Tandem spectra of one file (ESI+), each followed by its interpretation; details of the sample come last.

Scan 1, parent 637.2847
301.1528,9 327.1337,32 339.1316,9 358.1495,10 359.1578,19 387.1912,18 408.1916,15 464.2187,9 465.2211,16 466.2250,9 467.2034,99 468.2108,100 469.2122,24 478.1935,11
Ion formula probably C33H41N4O9+. Another ion of the same compound would help confirm this. Estimated probability 0.64. Eluted at 5.8 min.
Annotated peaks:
- 301.1528: C17H21N2O3+
- 327.1337: C18H19N2O4+
- 339.1316: C19H19N2O4+
- 358.1495: C16H24NO8+
- 359.1578: C19H23N2O5+
- 387.1912: C21H27N2O5+
- 465.2211: C23H33N2O8+ (loss of C10H8N2O)
- 468.2108: C25H30N3O6+ (loss of C8H11NO3)

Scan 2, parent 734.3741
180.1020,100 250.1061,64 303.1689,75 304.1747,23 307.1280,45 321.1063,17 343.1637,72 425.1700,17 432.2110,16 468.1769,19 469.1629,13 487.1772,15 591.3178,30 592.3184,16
No confident match or formula. Eluted at 5.9 min.

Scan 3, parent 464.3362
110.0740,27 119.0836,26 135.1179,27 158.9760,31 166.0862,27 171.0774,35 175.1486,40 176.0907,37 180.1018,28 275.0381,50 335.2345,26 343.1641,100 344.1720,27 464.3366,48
Ion formula probably C27H46NO5+. Some main peaks are unassigned, so the spectrum may be mixed. Eluted at 5.9 min.

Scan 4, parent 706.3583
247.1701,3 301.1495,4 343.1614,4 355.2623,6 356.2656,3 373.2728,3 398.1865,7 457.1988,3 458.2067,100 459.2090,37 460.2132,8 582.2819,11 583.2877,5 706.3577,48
Formula candidates: C40H52NO10+ (score 0.21, explains 94%). Eluted at 6.0 min.

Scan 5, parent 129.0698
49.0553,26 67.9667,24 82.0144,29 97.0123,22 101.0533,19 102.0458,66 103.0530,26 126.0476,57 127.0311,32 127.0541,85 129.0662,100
Composition C10H9+; not identified further. Eluted at 6.2 min.

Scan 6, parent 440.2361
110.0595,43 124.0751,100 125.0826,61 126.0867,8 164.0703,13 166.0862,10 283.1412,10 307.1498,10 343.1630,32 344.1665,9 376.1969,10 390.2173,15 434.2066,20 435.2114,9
No annotation. Eluted at 6.3 min.

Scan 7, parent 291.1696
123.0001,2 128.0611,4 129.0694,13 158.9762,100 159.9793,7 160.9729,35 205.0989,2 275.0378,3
Ion formula probably C16H23N2O3+. A better scan would help confirm this. Some main peaks are unassigned, so the spectrum may be mixed. Eluted at 6.3 min.

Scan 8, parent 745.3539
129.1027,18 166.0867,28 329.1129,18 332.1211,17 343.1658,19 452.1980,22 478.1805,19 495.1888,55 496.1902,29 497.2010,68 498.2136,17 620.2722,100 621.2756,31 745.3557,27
By mass alone: 166.0867 C9H12NO2+, 129.1027 C6H13N2O+. Eluted at 6.3 min.

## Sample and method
The study covers: Homo sapiens, Rattus norvegicus
Mass spectrometer: maXis
Preparation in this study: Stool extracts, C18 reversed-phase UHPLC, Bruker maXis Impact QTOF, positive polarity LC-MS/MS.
Run details: method: C18 RP-UHPLC, positive mode, Bruker maXis Impact; material: stool
Dataset: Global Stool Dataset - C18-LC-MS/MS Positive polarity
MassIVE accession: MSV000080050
